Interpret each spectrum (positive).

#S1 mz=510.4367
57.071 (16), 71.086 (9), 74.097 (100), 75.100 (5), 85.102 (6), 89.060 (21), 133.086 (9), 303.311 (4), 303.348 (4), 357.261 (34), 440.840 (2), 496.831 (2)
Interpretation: Tentative composition C27H60NO7+. Eluted at 670 s.
Peak formulas, by exact mass: m/z 85.102 C6H13+ | m/z 71.086 C5H11+ | m/z 57.071 C4H9+

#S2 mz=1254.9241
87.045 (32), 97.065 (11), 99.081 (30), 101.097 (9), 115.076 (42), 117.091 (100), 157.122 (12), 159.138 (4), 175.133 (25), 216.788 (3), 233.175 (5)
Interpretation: Likely CC(O)COC(C)COC(C)COC(C)COC(C)COC(C)COC(C)COC(C)COC(C)COC(C)COC(C)COC(C)COC(C)COC(C)COC(C)COC(C)COC(C)COC(C)COC(C)COC(C)COC(C)CO (C63H128O22, [M+NH4]+). Eluted at 667 s.
Structure candidates for C63H128O22 [M+NH4]+, most likely first: CC(O)COC(C)COC(C)COC(C)COC(C)COC(C)COC(C)COC(C)COC(C)COC(C)COC(C)COC(C)COC(C)COC(C)COC(C)COC(C)COC(C)COC(C)COC(C)COC(C)COC(C)CO 77% | not listed 23%
Peak formulas, by exact mass: m/z 233.175 C12H25O4+ | m/z 175.133 C9H19O3+ | m/z 159.138 C9H19O2+ | m/z 157.122 C9H17O2+ | m/z 117.091 C6H13O2+ | m/z 115.076 C6H11O2+ | m/z 101.097 C6H13O+ | m/z 99.081 C6H11O+ | m/z 97.065 C6H9O+ | m/z 87.045 C4H7O2+

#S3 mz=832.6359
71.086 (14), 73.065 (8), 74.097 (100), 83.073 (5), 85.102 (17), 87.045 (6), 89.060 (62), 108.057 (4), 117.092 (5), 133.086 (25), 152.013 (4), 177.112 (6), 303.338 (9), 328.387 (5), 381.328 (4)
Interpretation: Tentative composition C42H90NO14+. Eluted at 677 s.
Peak formulas, by exact mass: m/z 177.112 C8H17O4+ | m/z 133.086 C6H13O3+ | m/z 117.092 C6H13O2+ | m/z 89.060 C4H9O2+ | m/z 87.045 C4H7O2+ | m/z 85.102 C6H13+ | m/z 73.065 C4H9O+ | m/z 71.086 C5H11+

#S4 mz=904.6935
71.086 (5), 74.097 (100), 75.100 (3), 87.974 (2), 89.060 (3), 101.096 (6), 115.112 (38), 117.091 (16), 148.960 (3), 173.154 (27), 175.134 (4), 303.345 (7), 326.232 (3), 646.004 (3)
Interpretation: Small ions: 173.154 C10H21O2+, 117.091 C6H13O2+, 115.112 C7H15O+, 101.096 C6H13O+, 74.097 C4H12N+, 71.086 C5H11+. Eluted at 670 s.

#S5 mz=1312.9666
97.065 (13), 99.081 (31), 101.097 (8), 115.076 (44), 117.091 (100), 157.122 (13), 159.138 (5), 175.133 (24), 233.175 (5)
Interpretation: Tentatively CC(O)COC(C)COC(C)COC(C)COC(C)COC(C)COC(C)COC(C)COC(C)COC(C)COC(C)COC(C)COC(C)COC(C)COC(C)COC(C)COC(C)COC(C)COC(C)COC(C)COC(C)COC(C)CO (C66H134O23, [M+NH4]+). Eluted at 676 s.
Structure candidates for C66H134O23 [M+NH4]+, most likely first: CC(O)COC(C)COC(C)COC(C)COC(C)COC(C)COC(C)COC(C)COC(C)COC(C)COC(C)COC(C)COC(C)COC(C)COC(C)COC(C)COC(C)COC(C)COC(C)COC(C)COC(C)COC(C)CO 63% | not listed 37%
Peak formulas, by exact mass: m/z 233.175 C12H25O4+ | m/z 175.133 C9H19O3+ | m/z 159.138 C9H19O2+ | m/z 157.122 C9H17O2+ | m/z 117.091 C6H13O2+ | m/z 115.076 C6H11O2+ | m/z 101.097 C6H13O+ | m/z 99.081 C6H11O+ | m/z 97.065 C6H9O+

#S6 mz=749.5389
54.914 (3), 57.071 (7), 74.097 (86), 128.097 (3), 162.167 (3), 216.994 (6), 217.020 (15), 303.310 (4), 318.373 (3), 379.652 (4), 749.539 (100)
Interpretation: Tentative composition C38H78NaO12+. Another ion of the same compound would help confirm this. Eluted at 679 s.

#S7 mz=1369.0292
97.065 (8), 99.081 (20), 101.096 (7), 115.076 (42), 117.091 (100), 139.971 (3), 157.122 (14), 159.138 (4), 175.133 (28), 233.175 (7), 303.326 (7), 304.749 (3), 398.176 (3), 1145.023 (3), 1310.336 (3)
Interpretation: Small ions: 117.091 C6H13O2+, 115.076 C6H11O2+, 101.096 C6H13O+, 99.081 C6H11O+, 97.065 C6H9O+. Eluted at 677 s.

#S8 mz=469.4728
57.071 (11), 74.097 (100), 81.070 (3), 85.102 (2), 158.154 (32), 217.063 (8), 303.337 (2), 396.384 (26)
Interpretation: Tentative formulas, best first: C29H61N2O2+ (61% of fragment height). If right, neutral C29H60N2O2, [M+H]+. Assuming C29H61N2O2+: fragment formulas: 158.154 C9H20NO+, 74.097 C4H12N+, 57.071 C4H9+. Eluted at 684 s.

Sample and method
Mass spectrometer: Q Exactive HF
Study design: Exo-metabolomics of culture supernatant from iron oxidizing bacteria, compared with medium blanks. Supernatants were solid phase extracted and analysed by untargeted LC-MS/MS.
Preparation in this study: Culture supernatant extracted by solid phase extraction (PPL); untargeted LC-MS/MS on Q Exactive HF.
Run details: extract: solid phase extraction (PPL); run type: medium control
Project: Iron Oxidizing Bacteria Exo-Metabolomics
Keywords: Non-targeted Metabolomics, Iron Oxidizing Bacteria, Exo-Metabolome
